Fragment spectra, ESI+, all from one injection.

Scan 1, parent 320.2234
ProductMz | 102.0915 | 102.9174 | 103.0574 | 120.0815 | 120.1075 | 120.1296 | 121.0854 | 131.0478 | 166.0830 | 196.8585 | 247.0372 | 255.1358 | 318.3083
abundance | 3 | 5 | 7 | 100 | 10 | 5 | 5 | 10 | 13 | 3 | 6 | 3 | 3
annotation | - | - | - | C8H10N+ | - | - | - | - | - | - | - | - | -
Interpretation: [M+H]+ of C19H29NO3; best candidate, uncertain: Phe-C10:0, CCCCCCCCCC(=O)NC(Cc1ccccc1)C(=O)O. This scan alone may not settle the call. Observed at 354 s.
Possible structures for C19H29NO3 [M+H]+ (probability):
- Phe-C10:0, CCCCCCCCCC(=O)NC(Cc1ccccc1)C(=O)O (54%)
- not listed (46%)

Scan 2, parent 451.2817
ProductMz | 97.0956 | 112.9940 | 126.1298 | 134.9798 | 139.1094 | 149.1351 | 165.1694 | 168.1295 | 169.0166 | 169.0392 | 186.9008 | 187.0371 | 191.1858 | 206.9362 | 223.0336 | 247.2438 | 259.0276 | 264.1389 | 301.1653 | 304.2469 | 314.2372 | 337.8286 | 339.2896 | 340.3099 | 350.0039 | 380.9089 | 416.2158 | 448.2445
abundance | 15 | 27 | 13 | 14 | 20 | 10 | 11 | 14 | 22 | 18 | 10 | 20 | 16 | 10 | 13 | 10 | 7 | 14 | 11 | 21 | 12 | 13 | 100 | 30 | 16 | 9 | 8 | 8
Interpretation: Ion formula probably C22H44O7P+. This scan alone may not settle the call. Much of the strong signal is not assigned to this ion. Observed at 399 s.

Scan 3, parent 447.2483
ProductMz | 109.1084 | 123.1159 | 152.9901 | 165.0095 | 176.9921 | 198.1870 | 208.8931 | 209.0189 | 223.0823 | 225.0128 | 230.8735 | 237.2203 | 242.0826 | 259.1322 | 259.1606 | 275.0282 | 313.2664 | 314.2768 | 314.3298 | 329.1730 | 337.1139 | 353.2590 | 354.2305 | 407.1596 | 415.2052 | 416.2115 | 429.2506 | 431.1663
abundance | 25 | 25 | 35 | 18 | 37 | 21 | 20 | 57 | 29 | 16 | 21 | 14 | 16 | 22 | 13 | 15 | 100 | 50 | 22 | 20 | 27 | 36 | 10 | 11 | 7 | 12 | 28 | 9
annotation | - | - | - | - | C3H7NaO5P+ | - | - | C4H11NaO6P+ | - | C4H11NaO7P+ | - | - | - | C9H24O6P+ | - | - | - | - | - | - | - | - | - | - | - | - | - | -
Interpretation: Tentatively CCCCCCCCCCCCCCCC(=O)OCC(O)COP(=O)(O)OC or a related isomer (C20H41O7P, [M+Na]+). This scan alone may not settle the call. Observed at 394 s.
Possible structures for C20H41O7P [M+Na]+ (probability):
- CCCCCCCCCCCCCCCC(=O)OCC(O)COP(=O)(O)OC (58%)
- not listed (42%)

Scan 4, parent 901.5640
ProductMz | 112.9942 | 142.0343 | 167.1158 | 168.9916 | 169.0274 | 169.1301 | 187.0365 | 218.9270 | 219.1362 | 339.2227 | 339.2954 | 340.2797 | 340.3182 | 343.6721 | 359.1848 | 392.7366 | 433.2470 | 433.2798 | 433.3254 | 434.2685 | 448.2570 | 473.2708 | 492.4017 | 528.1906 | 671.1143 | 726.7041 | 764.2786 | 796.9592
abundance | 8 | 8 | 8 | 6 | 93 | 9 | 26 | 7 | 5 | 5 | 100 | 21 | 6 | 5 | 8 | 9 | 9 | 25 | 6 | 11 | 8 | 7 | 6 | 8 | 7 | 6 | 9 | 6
annotation | - | - | - | - | - | - | C4H12O6P+ | - | - | - | - | - | - | - | - | - | - | - | - | - | - | - | - | - | - | - | - | -
Interpretation: Ion formula probably C44H87O14P2+. This ion alone may not settle the call. Observed at 405 s.

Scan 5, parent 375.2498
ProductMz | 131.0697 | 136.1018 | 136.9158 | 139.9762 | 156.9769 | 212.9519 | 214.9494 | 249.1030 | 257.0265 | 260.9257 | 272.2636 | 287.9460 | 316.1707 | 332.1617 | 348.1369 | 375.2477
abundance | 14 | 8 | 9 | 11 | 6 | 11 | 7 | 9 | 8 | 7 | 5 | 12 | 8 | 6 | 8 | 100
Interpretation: Ion formula probably C21H36NaO4+. This ion alone may not settle the call. Observed at 397 s.

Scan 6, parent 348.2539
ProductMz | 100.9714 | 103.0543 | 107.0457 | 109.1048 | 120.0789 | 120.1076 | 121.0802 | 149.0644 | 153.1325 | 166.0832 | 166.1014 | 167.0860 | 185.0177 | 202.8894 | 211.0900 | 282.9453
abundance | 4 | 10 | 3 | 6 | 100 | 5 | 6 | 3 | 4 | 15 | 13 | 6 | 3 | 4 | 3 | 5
annotation | - | C8H7+ | - | - | - | - | - | - | - | - | - | - | - | - | - | -
Interpretation: Ion formula C21H34NO3+; adduct and structure open. This scan alone may not settle the call. Observed at 391 s.

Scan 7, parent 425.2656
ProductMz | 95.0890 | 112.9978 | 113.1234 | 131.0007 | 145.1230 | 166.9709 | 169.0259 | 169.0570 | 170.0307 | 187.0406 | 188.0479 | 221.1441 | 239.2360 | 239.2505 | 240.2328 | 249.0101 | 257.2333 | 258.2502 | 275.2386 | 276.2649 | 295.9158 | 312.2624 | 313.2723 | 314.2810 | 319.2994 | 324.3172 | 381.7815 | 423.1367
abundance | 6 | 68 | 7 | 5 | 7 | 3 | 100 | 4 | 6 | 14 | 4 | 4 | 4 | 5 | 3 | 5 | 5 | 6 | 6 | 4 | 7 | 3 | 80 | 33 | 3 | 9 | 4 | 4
annotation | - | - | - | - | C8H17O2+ | - | C4H10O5P+ | - | - | - | - | - | - | - | - | - | - | - | C19H31O+ | - | - | - | C19H37O3+ | - | - | - | - | -
Interpretation: Tentatively CCCCCCCCCCCCCCCC(=O)OCC(O)COP(=O)(O)OC or a related isomer (C20H41O7P, [M+H]+). Likely class: Glycerophospholipids. Observed at 394 s.
Possible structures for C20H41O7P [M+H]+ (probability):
- CCCCCCCCCCCCCCCC(=O)OCC(O)COP(=O)(O)OC (59%)
- CCCCCCCCCCCCCCCC(=O)OC(CO)COP(=O)(O)OC (in silico) (5%)
- not listed (36%)

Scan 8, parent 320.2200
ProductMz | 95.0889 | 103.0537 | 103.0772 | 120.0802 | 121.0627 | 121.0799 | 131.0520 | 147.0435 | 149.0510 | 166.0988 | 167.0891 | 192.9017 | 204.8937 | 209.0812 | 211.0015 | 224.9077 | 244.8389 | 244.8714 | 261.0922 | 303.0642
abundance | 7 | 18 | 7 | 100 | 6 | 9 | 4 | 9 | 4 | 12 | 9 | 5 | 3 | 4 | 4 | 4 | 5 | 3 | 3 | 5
annotation | - | C8H7+ | - | C8H10N+ | - | - | - | C9H7O2+ | - | - | - | - | - | - | - | - | - | - | - | -
Interpretation: [M+H]+ of C19H29NO3; best candidate, uncertain: Phe-C10:0, CCCCCCCCCC(=O)NC(Cc1ccccc1)C(=O)O. Observed at 355 s.
Possible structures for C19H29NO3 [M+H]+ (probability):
- Phe-C10:0, CCCCCCCCCC(=O)NC(Cc1ccccc1)C(=O)O (56%)
- ethyl (2S)-2-(octanoylamino)-3-phenylpropanoate, CCCCCCCC(=O)NC(Cc1ccccc1)C(=O)OCC (4%)
- not listed (40%)

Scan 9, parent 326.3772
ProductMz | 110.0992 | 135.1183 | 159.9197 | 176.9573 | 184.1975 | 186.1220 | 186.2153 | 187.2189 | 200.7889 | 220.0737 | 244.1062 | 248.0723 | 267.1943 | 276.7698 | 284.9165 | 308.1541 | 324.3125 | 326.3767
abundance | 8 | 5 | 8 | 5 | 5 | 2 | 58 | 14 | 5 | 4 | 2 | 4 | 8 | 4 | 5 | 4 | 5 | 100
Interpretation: Ion formula probably C22H48N+. This scan alone may not settle the call. Observed at 412 s.

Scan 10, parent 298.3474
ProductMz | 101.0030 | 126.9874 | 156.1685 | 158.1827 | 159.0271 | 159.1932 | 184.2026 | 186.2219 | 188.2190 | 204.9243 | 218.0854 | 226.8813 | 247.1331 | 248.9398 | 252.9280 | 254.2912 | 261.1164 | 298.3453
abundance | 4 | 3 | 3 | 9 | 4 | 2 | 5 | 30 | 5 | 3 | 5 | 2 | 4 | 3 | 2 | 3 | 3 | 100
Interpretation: Ion formula probably C20H44N+. Observed at 380 s.

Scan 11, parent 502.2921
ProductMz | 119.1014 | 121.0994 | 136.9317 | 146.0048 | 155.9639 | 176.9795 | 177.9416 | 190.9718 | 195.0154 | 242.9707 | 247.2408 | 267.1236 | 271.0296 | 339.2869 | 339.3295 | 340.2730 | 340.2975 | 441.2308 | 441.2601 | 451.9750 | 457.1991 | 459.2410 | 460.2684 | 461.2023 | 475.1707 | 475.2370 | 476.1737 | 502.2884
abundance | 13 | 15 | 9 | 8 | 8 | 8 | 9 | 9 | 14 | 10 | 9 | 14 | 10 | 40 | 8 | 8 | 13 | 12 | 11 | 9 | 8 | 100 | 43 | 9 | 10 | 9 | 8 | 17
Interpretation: Ion formula C23H46NNaO7P+; adduct and structure open. This scan alone may not settle the call. Much of the strong signal is not assigned to this ion. Observed at 368 s.

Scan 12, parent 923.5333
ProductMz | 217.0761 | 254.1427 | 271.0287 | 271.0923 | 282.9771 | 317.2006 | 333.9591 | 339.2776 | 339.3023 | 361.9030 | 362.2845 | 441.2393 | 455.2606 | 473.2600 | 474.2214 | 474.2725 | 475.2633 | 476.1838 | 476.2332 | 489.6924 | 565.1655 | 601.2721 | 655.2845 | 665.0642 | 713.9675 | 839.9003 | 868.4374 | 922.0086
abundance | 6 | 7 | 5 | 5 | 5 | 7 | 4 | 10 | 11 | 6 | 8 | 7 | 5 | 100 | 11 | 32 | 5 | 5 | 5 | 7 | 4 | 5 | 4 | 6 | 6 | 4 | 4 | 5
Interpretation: Ion formula probably C44H86NaO14P2+. This ion alone may not settle the call. Observed at 406 s.

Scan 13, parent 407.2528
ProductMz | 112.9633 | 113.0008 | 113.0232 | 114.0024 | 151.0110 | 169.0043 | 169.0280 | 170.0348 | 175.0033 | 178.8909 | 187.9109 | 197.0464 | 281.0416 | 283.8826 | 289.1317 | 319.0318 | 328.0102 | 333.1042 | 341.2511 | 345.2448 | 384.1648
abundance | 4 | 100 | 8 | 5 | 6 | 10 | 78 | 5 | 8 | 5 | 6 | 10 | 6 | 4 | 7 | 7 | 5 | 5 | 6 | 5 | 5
annotation | - | CH6O4P+ | C5H5O3+ | - | - | C7H6O3P+ | - | - | - | - | - | - | - | - | - | - | - | - | - | - | -
Interpretation: Ion C20H40O6P+, likely [M+H]+ of C20H39O6P; structure open. This scan alone may not settle the call. Observed at 394 s.
Possible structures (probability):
- CCCCCCCCCCCCCCCC(=O)OCC1COP(=O)(OC)O1 as [M+H]+ (in silico) (11%)
- CCCCCCCCCCCCCCCC(=O)OCC(O)COP(=O)(O)OC as [M+H-H2O]+ (6%)
- not listed (83%)

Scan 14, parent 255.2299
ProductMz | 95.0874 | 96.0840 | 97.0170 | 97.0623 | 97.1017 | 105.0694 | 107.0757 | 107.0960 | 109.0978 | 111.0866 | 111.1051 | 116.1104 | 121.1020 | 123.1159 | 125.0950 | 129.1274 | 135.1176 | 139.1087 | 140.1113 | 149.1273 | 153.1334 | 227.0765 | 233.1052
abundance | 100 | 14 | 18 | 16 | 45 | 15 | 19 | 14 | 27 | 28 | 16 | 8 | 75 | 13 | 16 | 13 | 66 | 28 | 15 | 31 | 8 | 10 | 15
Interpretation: Ion C16H31O2+, likely [M+H]+ of C16H30O2; structure open. Much of the strong signal is not assigned to this ion. Observed at 435 s.

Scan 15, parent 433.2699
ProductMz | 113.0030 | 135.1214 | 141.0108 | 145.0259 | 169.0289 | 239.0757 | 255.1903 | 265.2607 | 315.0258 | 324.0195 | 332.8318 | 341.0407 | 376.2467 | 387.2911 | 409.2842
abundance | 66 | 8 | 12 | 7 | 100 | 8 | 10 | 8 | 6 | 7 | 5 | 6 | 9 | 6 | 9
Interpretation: Ion formula probably C22H42O6P+. This ion alone may not settle the call. Observed at 402 s.

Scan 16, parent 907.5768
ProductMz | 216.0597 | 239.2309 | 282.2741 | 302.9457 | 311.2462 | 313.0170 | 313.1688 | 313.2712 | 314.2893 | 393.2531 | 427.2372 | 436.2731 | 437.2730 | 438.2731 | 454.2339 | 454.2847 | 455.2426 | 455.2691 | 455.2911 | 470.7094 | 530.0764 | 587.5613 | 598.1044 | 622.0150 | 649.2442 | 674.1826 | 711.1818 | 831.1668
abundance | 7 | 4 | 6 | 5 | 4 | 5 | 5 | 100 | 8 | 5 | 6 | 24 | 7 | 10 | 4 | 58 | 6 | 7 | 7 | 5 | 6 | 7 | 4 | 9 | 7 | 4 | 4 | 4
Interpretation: Ion formula probably C42H89N2O14P2+. This ion alone may not settle the call. Observed at 360 s.

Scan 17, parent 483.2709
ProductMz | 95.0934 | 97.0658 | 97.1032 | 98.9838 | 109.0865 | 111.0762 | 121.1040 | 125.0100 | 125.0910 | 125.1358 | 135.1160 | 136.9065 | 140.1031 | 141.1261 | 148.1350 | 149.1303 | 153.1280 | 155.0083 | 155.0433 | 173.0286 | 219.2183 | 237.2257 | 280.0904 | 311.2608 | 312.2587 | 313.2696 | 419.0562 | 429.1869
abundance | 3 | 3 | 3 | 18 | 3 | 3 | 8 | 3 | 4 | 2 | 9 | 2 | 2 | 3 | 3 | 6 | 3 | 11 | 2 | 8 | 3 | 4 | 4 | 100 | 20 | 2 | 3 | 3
annotation | - | - | - | H4O4P+ | - | - | - | - | - | - | C10H15+ | - | - | - | - | - | - | - | - | - | - | - | - | C19H35O3+ | - | - | - | -
Interpretation: Ion C22H44O9P+, likely [M+H]+ of C22H43O9P; structure open. Likely class: Glycerophospholipids. Observed at 342 s.

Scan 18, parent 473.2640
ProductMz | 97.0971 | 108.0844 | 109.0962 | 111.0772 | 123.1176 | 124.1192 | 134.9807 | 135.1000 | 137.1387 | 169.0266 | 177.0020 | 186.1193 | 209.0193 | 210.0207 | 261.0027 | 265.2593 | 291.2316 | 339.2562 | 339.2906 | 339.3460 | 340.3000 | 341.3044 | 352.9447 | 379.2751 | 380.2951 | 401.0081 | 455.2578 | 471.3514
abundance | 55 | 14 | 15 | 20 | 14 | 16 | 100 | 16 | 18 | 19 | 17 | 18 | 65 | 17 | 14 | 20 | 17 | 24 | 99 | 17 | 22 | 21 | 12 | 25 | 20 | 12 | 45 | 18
annotation | - | - | - | C5H12NaO+ | C9H15+ | - | CH5NaO4P+ | - | - | - | - | - | - | - | - | - | - | C20H35O4+ | C21H39O3+ | - | - | C21H41O3+ | - | - | - | - | - | -
Interpretation: Ion C22H43NaO7P+, likely [M+Na]+ of C22H43O7P; structure open. Likely class: Glycerophospholipids. Observed at 404 s.
Possible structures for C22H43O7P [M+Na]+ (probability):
- CCCCCCCCC=CCCCCCCCC(=O)OCC(O)COP(=O)(O)OC (38%)
- CCCCCCCCC=CCCCCCCCC(=O)OC(CO)COP(=O)(O)OC (4%)
- not listed (58%)

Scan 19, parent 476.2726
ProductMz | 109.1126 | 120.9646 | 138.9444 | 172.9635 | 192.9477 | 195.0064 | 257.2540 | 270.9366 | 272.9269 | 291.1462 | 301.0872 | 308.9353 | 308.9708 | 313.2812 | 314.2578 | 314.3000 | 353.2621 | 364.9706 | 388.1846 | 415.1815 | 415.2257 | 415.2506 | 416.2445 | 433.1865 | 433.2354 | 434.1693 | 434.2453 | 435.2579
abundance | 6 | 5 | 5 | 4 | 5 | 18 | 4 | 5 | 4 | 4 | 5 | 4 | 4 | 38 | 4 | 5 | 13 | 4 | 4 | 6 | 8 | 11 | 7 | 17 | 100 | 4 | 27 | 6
annotation | - | - | - | - | - | - | - | - | - | - | - | - | - | - | - | - | - | - | C16H32NNaO6P+ | - | C19H37NaO6P+ | - | - | - | C19H39NaO7P+ | - | - | -
Interpretation: A weak lead: LPE 16:0, C21H44NO7P, [M+Na]+. Observed at 359 s.

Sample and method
Source: Vibrio mediterranei and Vibrio coralliilyticus
Instrument: maXis
Material: bacterial culture
Treatment: coculture
Method: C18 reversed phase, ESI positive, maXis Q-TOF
Setting: 20 °C
Title: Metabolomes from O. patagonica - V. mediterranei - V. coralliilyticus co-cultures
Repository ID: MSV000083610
